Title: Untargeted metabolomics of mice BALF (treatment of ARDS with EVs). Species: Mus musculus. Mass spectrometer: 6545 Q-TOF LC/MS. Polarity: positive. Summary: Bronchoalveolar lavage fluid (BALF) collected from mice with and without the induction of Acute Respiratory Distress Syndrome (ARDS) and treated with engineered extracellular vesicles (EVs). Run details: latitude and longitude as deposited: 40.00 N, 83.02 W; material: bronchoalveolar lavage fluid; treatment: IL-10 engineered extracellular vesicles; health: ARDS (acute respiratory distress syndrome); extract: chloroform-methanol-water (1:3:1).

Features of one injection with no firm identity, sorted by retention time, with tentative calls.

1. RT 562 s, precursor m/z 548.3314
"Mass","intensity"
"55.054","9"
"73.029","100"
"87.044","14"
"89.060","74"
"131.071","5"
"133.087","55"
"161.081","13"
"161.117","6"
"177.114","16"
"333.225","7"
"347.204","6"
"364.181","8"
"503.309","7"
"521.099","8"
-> Likely formula C23H46O13 ([M+NH4]+, ion C23H50NO13+). Likely class: Carboxylic acids and derivatives.
Annotated peaks: 503.309: C22H47O12+ | 161.081: C7H13O4+ | 133.087: C6H13O3+ | 131.071: C6H11O3+ | 89.060: C4H9O2+ | 87.044: C4H7O2+ | 73.029: C3H5O2+ | 55.054: C4H7+
Chance of each structure for C23H46O13 [M+NH4]+: O=COCCOCCOCCOCCOCCOCCOCCOCCOCCOCCOCCO (in silico) (20%) | not listed (80%)

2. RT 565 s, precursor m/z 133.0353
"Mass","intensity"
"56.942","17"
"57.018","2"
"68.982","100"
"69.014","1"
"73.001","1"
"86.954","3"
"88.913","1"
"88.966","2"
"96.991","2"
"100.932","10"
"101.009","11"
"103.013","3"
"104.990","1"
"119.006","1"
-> Reads as magnesium adduct ion (MgC3H9O4+).

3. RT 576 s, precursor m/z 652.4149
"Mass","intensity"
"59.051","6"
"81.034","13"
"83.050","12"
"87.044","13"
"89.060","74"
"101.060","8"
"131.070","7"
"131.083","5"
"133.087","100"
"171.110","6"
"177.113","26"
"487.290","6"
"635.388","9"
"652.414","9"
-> [M+NH4]+ of C28H58O15; probably HO-PEG14-OH, OCCOCCOCCOCCOCCOCCOCCOCCOCCOCCOCCOCCOCCOCCO or a near isomer. Likely class: Organooxygen compounds.
Annotated peaks: 652.414: precursor | 635.388: C28H59O15+ | 177.113: C8H17O4+ | 133.087: C6H13O3+ | 101.060: C5H9O2+ | 89.060: C4H9O2+ | 87.044: C4H7O2+ | 83.050: C5H7O+ | 81.034: C5H5O+
Chance of each structure for C28H58O15 [M+NH4]+: HO-PEG14-OH, OCCOCCOCCOCCOCCOCCOCCOCCOCCOCCOCCOCCOCCOCCO (41%) | not listed (59%)

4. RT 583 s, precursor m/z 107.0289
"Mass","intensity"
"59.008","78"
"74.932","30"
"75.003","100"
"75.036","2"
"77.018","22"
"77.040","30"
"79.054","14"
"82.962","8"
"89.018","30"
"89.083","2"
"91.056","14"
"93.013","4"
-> Mass differences fit H2O to 89.018, CH2O to 77.018, CH4O to 75.003. No formula scored well. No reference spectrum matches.

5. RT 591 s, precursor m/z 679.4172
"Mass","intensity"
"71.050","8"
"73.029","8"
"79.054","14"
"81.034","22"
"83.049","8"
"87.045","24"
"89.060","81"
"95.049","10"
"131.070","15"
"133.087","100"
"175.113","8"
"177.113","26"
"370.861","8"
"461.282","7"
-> [M+H]+ of C30H62O16, probably HO-PEG15-OH, OCCOCCOCCOCCOCCOCCOCCOCCOCCOCCOCCOCCOCCOCCOCCO.
Annotated peaks: 177.113: C8H17O4+ from *CCOCCOCCOCCO | 175.113: C12H15O+ | 133.087: C6H13O3+ from *CCOCCOCCO | 131.070: C6H11O3+ | 95.049: C6H7O+ | 89.060: C4H9O2+ from *CCOCCO | 87.045: C4H7O2+ | 83.049: C5H7O+ | 81.034: C5H5O+ | 73.029: C3H5O2+ | 71.050: C4H7O+
Chance of each structure for C30H62O16 [M+H]+: HO-PEG15-OH, OCCOCCOCCOCCOCCOCCOCCOCCOCCOCCOCCOCCOCCOCCOCCO (83%) | not listed (17%)

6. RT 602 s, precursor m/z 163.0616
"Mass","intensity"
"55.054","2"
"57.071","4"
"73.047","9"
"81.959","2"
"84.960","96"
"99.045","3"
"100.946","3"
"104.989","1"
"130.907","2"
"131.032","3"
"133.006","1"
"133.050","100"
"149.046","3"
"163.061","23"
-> Ion formula probably C6H11O5+.
Annotated peaks: 163.061: precursor | 133.050: C5H9O4+

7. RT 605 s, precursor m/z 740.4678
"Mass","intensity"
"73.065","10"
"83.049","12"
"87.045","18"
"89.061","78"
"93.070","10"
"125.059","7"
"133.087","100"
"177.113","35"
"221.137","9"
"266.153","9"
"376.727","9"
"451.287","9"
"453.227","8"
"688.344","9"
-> [M+NH4]+ of C32H66O17; best candidate, uncertain: HO-PEG16-OH, OCCOCCOCCOCCOCCOCCOCCOCCOCCOCCOCCOCCOCCOCCOCCOCCO.
Annotated peaks: 177.113: C8H17O4+ | 133.087: C6H13O3+ | 93.070: C7H9+ | 89.061: C4H9O2+ | 87.045: C4H7O2+ | 83.049: C5H7O+ | 73.065: C4H9O+
Chance of each structure for C32H66O17 [M+NH4]+: HO-PEG16-OH, OCCOCCOCCOCCOCCOCCOCCOCCOCCOCCOCCOCCOCCOCCOCCOCCO (52%) | not listed (48%)

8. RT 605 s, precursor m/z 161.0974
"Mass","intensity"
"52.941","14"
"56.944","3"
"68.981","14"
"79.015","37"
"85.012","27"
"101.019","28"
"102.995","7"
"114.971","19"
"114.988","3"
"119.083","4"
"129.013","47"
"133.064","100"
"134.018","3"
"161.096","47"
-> Ion formula probably C11H13O+. A better scan would help confirm this. Some main peaks are unassigned, so the spectrum may be mixed.

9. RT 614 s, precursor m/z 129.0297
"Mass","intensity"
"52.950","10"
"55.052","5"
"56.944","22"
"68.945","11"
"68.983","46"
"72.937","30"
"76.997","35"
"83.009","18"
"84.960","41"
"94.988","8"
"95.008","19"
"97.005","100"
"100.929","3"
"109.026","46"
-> Likely inorganic or metal-containing ion. A better scan would help confirm this.

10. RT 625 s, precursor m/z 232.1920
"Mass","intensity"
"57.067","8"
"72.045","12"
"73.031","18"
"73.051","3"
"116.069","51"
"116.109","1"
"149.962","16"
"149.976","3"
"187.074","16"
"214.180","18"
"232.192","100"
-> Ion formula probably C12H26NO3+.

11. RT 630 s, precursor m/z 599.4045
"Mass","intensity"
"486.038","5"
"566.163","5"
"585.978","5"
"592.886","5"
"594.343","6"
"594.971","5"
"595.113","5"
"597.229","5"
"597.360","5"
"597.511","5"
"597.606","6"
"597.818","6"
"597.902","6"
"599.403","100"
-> Composition C30H55N4O8+; not identified further. A better scan would help confirm this.

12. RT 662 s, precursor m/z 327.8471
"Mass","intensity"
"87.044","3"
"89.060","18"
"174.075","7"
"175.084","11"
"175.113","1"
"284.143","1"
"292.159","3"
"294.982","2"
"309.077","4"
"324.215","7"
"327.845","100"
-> No formula scored well. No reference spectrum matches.

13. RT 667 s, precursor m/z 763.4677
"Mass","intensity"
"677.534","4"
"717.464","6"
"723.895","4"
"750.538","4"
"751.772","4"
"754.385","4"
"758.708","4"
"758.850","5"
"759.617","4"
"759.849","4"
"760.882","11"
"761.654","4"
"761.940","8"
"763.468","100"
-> Ion formula probably C42H67O12+.

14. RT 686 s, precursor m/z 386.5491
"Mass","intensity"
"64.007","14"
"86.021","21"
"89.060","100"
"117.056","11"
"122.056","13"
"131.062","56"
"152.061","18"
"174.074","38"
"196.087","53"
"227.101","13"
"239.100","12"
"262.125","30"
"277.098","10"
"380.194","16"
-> No formula scored well. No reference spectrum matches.

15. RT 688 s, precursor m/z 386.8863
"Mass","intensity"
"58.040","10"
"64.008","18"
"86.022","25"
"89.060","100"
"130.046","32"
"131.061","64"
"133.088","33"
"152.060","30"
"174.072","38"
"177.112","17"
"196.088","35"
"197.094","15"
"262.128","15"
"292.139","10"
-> No formula scored well. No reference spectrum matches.
